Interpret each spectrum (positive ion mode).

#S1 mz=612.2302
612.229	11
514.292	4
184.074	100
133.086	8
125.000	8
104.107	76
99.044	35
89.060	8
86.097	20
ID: Fragments with one fitting formula: 133.086 C6H13O3+, 104.107 C5H14NO+, 99.044 C5H7O2+, 89.060 C4H9O2+, 86.097 C5H12N+. Candidate ion formulas, none certain: C23H43NNaO14S+, score 0.14. Retention time: 8.1 min.

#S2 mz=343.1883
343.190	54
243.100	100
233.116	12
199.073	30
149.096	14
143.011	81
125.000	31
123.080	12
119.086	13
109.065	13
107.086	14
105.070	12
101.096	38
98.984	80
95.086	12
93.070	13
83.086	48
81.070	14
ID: C14H32O7P+; most likely C14H31O7P as [M+H]+. No structure assigned. Confidence 0.75. Retention time: 8.1 min.
Peak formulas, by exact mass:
343.190: C14H32O7P+ (precursor)
243.100: C8H20O6P+
199.073: C6H16O5P+
149.096: C10H13O+
143.011: C2H8O5P+
125.000: C2H6O4P+
123.080: C8H11O+
119.086: C9H11+
109.065: C7H9O+
107.086: C8H11+
105.070: C8H9+
101.096: C6H13O+
98.984: H4O4P+
95.086: C7H11+
93.070: C7H9+
83.086: C6H11+
81.070: C6H9+
Ranked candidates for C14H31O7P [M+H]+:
bis(2-butoxyethyl) 2-hydroxyethyl phosphate, CCCCOCCOP(=O)(OCCO)OCCOCCCC (18%)
something else (82%)

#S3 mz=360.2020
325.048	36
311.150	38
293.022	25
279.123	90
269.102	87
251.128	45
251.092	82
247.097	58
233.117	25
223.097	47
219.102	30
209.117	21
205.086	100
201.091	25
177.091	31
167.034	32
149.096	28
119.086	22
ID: Likely calcium adduct ion: CaC12H33N4O4Na+. Confidence 0.54. Retention time: 8.1 min.

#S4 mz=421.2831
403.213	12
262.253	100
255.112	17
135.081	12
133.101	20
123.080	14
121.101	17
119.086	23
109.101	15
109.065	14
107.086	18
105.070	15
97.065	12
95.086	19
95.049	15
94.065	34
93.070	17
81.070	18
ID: Ion formula probably C20H42N2O5P+. A better scan would help confirm this. Confidence 0.69. Retention time: 8.2 min.
Peak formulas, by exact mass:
262.253: C18H32N+
135.081: C9H11O+
133.101: C10H13+
123.080: C8H11O+
121.101: C9H13+
119.086: C9H11+
109.101: C8H13+
109.065: C7H9O+
107.086: C8H11+
105.070: C8H9+
97.065: C6H9O+
95.086: C7H11+
95.049: C6H7O+
94.065: C6H8N+
93.070: C7H9+
81.070: C6H9+

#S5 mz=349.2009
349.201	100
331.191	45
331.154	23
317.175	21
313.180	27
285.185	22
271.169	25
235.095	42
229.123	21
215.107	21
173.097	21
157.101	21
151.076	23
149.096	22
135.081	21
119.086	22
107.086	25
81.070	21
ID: C20H29O5+; most likely C20H28O5 as [M+H]+. No structure assigned. Confidence 0.83. Retention time: 8.1 min.
Peak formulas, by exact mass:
349.201: C20H29O5+ (precursor)
331.191: C20H27O4+ (H2O lost)
317.175: C19H25O4+ (CH4O lost)
313.180: C20H25O3+ (2 H2O lost)
285.185: C19H25O2+ (CH2O2 + H2O lost)
271.169: C18H23O2+ (C2H6O3 lost)
229.123: C15H17O2+
215.107: C14H15O2+
173.097: C12H13O+
157.101: C12H13+
151.076: C9H11O2+
149.096: C10H13O+
135.081: C9H11O+
119.086: C9H11+
107.086: C8H11+
81.070: C6H9+
Ranked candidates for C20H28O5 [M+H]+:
Tricholomalide A, C=C1COC2C3C(=O)CC(C(C)C)C3(C)CC3OC(=O)CC3(C)C12O (15%)
CC(C)C12C=C3C(O)CC4C5(C)CCC(OC5=O)C4(C)C3(CC1)OO2 (5%)
something else (80%)

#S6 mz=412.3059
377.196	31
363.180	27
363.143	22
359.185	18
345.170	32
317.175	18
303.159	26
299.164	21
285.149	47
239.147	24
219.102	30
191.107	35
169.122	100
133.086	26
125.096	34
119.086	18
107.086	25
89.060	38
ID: Ion formula probably C23H42NO5+. Confidence 0.85. Retention time: 8.0 min.
Peak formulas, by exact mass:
219.102: C13H15O3+
191.107: C12H15O2+
169.122: C10H17O2+
125.096: C8H13O+
119.086: C9H11+
107.086: C8H11+

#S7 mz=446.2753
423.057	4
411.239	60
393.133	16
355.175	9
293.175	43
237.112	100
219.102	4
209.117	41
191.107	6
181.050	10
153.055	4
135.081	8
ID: C22H40NO8+; most likely C22H36O8 as [M+NH4]+. No structure assigned. Confidence 0.79. Retention time: 8.1 min.
Peak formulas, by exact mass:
411.239: C22H35O7+ (H2O + NH3 lost)
237.112: C13H17O4+
219.102: C13H15O3+
209.117: C12H17O3+
191.107: C12H15O2+
181.050: C9H9O4+
153.055: C8H9O3+
135.081: C9H11O+

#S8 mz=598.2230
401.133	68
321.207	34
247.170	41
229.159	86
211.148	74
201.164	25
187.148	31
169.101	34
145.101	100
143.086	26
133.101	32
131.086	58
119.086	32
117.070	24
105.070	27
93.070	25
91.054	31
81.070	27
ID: Candidate ion formulas, none certain: C38H32NO6+, score 0.65. If C38H32NO6+: fragment formulas: 401.133 C32H17+, 229.159 C16H21O+, 211.148 C16H19+, 187.148 C14H19+, 169.101 C13H13+, 145.101 C11H13+, 143.086 C11H11+, 133.101 C10H13+, 131.086 C10H11+, 119.086 C9H11+, 117.070 C9H9+, 105.070 C8H9+, 93.070 C7H9+, 91.054 C7H7+, 81.070 C6H9+. Retention time: 8.1 min.

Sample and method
Source given for the study: Ocean Environmental Samples
Acquired on: Q Exactive
Method: Q Exactive
Dataset: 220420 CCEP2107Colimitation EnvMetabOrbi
